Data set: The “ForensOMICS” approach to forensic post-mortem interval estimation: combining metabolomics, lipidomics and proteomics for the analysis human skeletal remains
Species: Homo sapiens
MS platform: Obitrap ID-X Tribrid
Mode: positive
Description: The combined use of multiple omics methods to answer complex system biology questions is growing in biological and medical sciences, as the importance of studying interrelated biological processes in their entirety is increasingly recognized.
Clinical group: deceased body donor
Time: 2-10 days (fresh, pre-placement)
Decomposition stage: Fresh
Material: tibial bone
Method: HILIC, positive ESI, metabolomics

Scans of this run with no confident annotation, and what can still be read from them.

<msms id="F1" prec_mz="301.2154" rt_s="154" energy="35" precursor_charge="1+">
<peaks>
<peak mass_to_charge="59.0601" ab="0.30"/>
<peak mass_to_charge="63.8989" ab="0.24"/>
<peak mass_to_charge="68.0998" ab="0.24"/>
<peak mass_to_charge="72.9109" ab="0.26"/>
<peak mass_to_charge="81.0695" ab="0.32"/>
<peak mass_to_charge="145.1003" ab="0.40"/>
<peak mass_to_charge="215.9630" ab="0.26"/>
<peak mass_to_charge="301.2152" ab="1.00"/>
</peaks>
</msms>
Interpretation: Best ion formula, uncertain: C20H29O2+.

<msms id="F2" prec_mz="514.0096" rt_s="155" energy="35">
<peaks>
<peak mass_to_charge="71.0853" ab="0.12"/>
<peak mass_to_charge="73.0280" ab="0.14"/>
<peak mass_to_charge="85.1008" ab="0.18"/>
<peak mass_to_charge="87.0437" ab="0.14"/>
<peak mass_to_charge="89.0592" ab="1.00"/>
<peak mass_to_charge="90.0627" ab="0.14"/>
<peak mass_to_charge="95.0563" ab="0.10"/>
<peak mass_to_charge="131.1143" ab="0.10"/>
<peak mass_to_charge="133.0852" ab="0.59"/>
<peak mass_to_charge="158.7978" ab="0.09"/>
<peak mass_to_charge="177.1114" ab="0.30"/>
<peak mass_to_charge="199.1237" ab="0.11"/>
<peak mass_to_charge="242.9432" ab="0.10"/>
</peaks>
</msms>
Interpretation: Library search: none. Candidate ion formulas, none certain: C13H17NNaO17S+ (72% of fragment height). The spectrum may be mixed.

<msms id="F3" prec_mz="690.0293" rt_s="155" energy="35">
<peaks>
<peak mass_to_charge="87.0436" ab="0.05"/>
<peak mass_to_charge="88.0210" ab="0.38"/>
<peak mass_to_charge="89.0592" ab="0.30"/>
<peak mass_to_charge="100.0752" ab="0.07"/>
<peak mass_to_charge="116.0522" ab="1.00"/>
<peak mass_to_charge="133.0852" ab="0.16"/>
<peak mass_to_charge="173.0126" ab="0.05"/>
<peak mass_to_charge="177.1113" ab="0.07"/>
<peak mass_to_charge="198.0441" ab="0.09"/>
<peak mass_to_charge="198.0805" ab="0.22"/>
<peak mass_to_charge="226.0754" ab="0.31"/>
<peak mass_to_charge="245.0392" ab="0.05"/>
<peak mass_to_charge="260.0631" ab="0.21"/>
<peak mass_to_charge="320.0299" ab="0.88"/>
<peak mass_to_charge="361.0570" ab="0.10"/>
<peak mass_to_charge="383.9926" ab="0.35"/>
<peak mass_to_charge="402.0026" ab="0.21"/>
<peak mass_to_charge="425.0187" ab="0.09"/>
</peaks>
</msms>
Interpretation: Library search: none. No formula scored well.

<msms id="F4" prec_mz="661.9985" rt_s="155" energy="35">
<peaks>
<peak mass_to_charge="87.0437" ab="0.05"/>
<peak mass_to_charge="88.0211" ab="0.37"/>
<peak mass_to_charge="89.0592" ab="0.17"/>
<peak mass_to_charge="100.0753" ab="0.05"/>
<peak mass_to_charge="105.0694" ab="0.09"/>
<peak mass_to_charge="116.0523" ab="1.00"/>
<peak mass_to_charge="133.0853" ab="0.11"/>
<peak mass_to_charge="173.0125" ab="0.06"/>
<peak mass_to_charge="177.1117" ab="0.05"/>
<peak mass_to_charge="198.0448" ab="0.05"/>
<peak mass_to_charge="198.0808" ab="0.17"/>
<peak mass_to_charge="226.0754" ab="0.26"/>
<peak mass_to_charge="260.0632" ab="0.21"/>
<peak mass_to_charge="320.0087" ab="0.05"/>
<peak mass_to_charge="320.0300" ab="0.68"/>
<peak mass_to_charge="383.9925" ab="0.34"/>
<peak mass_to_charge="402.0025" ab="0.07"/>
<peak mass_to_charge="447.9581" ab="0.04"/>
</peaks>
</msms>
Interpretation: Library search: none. No formula scored well.

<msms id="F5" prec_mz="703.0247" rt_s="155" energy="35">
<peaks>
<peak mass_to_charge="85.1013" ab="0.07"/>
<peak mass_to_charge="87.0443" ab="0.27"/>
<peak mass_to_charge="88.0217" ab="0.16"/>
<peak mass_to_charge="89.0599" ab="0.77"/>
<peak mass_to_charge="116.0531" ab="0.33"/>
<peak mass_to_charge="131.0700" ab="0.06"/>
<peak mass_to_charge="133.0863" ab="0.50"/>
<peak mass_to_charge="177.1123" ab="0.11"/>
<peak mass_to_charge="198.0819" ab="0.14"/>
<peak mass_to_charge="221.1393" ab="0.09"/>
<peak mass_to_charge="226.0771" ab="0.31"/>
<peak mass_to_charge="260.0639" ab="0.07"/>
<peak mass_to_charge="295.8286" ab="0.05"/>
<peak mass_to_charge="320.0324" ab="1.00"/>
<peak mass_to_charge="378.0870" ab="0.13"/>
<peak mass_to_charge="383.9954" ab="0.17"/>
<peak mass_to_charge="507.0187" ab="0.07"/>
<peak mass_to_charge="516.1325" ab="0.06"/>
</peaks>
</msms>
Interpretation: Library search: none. No formula scored well. The spectrum may be mixed.

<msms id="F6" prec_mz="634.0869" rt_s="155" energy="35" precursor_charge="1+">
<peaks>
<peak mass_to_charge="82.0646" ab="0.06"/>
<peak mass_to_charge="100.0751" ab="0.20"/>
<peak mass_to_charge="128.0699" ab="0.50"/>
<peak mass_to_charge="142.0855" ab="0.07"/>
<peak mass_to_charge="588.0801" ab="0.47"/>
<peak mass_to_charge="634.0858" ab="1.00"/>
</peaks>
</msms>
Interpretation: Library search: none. Candidate ion formulas, none certain: C23H24NO20+ (82% of fragment height). Assuming C23H24NO20+: main product ions: 588.0801 C22H22NO18+, 142.0855 C7H12NO2+, 128.0699 C6H10NO2+, 100.0751 C5H10NO+, 82.0646 C5H8N+. Precursor loses CH2O2 to 588.0801.

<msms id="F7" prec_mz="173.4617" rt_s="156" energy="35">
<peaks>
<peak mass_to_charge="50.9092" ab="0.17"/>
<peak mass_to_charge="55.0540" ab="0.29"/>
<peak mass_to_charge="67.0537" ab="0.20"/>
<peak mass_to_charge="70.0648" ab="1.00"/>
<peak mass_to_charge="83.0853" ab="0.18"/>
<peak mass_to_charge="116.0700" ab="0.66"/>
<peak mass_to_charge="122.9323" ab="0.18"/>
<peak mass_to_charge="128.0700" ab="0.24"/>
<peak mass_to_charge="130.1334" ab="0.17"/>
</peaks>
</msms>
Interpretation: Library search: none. No formula scored well.

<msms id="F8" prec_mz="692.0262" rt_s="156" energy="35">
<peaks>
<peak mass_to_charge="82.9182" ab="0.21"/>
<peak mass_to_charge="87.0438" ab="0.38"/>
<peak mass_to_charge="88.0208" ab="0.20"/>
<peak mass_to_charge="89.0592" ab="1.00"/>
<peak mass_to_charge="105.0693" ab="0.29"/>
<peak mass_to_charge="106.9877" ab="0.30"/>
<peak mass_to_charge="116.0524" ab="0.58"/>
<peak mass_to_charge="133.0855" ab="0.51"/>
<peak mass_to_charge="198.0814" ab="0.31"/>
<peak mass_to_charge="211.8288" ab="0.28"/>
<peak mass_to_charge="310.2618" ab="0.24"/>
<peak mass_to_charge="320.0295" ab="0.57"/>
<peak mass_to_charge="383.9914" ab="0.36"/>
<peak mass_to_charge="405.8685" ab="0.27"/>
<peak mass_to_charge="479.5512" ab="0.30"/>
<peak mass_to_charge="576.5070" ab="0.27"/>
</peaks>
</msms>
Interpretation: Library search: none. No formula scored well.

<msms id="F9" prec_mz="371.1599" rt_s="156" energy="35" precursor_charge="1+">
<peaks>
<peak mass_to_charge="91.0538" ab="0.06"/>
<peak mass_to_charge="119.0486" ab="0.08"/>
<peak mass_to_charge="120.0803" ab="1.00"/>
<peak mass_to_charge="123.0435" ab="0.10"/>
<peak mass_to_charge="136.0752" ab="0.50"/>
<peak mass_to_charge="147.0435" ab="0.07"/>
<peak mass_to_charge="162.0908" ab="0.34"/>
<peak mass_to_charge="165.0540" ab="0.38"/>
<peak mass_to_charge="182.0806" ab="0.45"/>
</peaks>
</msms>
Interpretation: Tentatively CC(=O)NC(Cc1ccccc1)C(=O)NC(Cc1ccc(O)cc1)C(=O)O or a related isomer (C20H22N2O5, [M+H]+). Likely class: Carboxylic acids and derivatives.
Ranked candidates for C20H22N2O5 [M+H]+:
CC(=O)NC(Cc1ccccc1)C(=O)NC(Cc1ccc(O)cc1)C(=O)O (68%)
other (32%)
Peak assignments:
91.0538 = C7H7+
119.0486 = C8H7O+
120.0803 = C8H10N+
123.0435 = C7H7O2+
136.0752 = C8H10NO+
147.0435 = C9H7O2+
162.0908 = C10H12NO+
165.0540 = C9H9O3+
182.0806 = C9H12NO3+ loss of C11H11NO2

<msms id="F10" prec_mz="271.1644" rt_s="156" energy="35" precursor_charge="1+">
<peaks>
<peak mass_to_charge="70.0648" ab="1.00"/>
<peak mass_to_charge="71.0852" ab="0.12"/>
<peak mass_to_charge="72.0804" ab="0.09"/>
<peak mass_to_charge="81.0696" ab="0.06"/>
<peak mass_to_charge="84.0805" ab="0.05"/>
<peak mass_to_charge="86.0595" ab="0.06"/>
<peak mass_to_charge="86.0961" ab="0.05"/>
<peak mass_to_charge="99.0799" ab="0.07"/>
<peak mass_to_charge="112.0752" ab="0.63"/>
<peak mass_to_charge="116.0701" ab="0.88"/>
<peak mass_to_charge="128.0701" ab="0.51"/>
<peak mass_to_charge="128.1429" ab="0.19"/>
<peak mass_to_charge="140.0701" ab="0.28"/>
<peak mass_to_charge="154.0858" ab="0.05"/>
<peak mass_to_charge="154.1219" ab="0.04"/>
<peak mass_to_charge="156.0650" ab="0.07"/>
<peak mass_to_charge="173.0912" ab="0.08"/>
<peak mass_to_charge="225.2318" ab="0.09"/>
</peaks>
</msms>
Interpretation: Tentatively 1-[2-(hexanoylamino)acetyl]pyrrolidine-2-carboxylic acid, CCCCCC(=O)NCC(=O)N1CCCC1C(=O)O or a related isomer (C13H22N2O4, [M+H]+). Likely class: Carboxylic acids and derivatives.
Ranked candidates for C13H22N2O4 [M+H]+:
1-[2-(hexanoylamino)acetyl]pyrrolidine-2-carboxylic acid, CCCCCC(=O)NCC(=O)N1CCCC1C(=O)O (50%)
other (50%)
Peak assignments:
70.0648 = C4H8N+
71.0852 = C5H11+
72.0804 = C4H10N+ loss of C9H13NO4
81.0696 = C6H9+ loss of C7H14N2O4
84.0805 = C5H10N+ loss of C8H13NO4
86.0595 = C4H8NO+ loss of C9H15NO3
86.0961 = C5H12N+ loss of C8H11NO4
99.0799 = C6H11O+ loss of C7H12N2O3
112.0752 = C6H10NO+ loss of C7H13NO3
116.0701 = C5H10NO2+ loss of C8H13NO2
128.0701 = C6H10NO2+ loss of C7H13NO2
128.1429 = C8H18N+ loss of C5H5NO4
140.0701 = C7H10NO2+ loss of C6H13NO2
154.0858 = C8H12NO2+ loss of C5H11NO2
154.1219 = C9H16NO+ loss of C4H7NO3
156.0650 = C7H10NO3+ loss of C6H13NO
173.0912 = C7H13N2O3+ loss of C6H10O

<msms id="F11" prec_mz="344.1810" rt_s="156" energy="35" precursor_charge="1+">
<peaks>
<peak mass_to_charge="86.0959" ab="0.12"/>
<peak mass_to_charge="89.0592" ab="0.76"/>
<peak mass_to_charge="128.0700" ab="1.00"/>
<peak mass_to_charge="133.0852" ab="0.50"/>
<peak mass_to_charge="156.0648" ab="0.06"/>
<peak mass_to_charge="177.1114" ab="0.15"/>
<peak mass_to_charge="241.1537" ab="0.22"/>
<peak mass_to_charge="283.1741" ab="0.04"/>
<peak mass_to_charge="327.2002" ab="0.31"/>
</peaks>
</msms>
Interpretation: Best ion formula, uncertain: C15H26N3O6+. The spectrum may be mixed.
Peak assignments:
86.0959 = C5H12N+
89.0592 = C4H9O2+
128.0700 = C6H10NO2+
133.0852 = C6H13O3+
156.0648 = C7H10NO3+ loss of C8H16N2O3
177.1114 = C8H17O4+ loss of C7H9N3O2
241.1537 = C12H21N2O3+ loss of C3H5NO3

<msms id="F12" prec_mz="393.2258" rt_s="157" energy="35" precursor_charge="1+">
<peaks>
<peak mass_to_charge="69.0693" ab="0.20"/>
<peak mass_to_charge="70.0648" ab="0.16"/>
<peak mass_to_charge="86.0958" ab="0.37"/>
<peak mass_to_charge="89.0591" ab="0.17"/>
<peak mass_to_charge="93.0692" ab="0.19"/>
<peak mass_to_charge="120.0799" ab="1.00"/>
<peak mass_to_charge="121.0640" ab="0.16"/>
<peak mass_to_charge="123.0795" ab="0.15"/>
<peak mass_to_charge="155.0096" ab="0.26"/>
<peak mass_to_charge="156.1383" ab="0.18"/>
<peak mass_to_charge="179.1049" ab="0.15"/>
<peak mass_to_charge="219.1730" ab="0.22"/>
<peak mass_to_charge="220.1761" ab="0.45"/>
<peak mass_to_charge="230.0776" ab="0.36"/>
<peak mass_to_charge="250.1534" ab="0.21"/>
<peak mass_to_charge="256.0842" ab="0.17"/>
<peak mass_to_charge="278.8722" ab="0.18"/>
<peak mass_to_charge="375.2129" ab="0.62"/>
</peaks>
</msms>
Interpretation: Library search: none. No formula scored well. The spectrum may be mixed.

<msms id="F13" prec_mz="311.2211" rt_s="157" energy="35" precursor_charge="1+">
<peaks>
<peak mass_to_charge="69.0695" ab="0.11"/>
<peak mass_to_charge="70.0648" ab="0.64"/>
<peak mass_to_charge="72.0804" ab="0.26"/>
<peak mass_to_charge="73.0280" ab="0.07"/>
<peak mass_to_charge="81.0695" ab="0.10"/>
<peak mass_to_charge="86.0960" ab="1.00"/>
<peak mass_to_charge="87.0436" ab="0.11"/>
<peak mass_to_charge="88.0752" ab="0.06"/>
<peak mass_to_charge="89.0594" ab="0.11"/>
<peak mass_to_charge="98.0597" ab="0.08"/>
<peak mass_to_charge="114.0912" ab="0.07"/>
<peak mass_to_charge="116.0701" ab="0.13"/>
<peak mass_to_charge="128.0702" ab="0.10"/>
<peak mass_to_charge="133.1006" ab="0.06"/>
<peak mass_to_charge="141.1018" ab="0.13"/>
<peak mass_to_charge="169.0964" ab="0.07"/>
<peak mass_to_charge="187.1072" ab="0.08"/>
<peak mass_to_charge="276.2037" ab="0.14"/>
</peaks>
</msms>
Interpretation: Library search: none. No formula scored well.

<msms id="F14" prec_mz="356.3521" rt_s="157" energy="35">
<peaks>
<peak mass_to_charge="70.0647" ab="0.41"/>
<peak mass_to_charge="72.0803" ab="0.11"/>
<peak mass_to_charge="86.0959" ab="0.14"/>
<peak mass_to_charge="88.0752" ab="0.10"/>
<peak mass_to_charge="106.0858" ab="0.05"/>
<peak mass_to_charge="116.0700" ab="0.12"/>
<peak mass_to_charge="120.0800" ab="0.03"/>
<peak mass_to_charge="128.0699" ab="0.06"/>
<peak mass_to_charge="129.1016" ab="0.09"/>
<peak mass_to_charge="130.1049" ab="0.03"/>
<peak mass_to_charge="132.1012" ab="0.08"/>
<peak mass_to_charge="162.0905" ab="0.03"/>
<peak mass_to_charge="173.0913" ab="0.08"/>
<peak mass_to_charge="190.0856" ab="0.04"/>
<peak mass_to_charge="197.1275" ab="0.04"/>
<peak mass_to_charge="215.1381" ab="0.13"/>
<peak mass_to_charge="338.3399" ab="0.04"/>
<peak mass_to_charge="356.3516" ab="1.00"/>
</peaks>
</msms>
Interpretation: Ion C22H46NO2+, likely [M+H]+ of C22H45NO2; structure open. The spectrum may be mixed.
Peak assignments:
70.0647 = C4H8N+
72.0803 = C4H10N+
86.0959 = C5H12N+
88.0752 = C4H10NO+
106.0858 = C4H12NO2+
116.0700 = C5H10NO2+
132.1012 = C6H14NO2+
338.3399 = C22H44NO+ loss of H2O
356.3516 = C22H46NO2+ (precursor)

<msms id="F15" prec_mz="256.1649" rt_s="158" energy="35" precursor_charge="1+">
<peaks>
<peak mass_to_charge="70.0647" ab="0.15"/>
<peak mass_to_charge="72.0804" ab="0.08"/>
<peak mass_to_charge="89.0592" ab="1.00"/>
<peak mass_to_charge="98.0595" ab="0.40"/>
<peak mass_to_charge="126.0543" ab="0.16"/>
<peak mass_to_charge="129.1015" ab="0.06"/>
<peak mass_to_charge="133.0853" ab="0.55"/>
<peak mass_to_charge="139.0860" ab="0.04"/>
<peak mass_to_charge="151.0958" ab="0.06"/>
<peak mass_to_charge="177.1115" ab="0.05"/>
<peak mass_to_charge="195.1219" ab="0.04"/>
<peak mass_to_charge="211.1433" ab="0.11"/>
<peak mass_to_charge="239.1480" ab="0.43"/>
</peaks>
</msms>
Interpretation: Best ion formula, uncertain: C12H22N3O3+. The spectrum may be mixed.
Peak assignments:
70.0647 = C4H8N+ loss of C8H14N2O3
72.0804 = C4H10N+ loss of C8H12N2O3
98.0595 = C5H8NO+ loss of C7H14N2O2
126.0543 = C6H8NO2+ loss of C6H14N2O
129.1015 = C6H13N2O+ loss of C6H9NO2
139.0860 = C7H11N2O+ loss of C5H11NO2
211.1433 = C11H19N2O2+ loss of CH3NO
